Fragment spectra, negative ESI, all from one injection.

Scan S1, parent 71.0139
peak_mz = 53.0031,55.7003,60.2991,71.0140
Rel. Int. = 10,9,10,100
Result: Ion formula probably C3H3O2-. May be an in-source fragment. RT = 12.5 min Collision energy 53.

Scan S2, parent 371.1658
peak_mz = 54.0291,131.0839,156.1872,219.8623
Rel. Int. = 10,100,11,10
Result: Ion formula probably C12H24N6NaO6-. Another ion of the same compound would help confirm this. (p = 0.85). RT = 12.6 min Collision energy 53.

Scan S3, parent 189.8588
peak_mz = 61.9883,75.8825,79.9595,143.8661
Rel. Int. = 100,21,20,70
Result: Likely inorganic or metal-containing ion. (p = 0.65). RT = 14.0 min Collision energy 53.

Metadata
Organism or sample type: Mus musculus
Instrument: Thermo Q Exactive Orbitrap
Run details: time: 4 h after injection; treatment: intracerebroventricular leptin; dose: 3 µg per mouse; material: duodenum intestinal content; chromatography: HILIC; Merck SeQuant ZIC-HILIC (150 x 2.1 mm, 5 µm); treatment group: Leptin
Dataset: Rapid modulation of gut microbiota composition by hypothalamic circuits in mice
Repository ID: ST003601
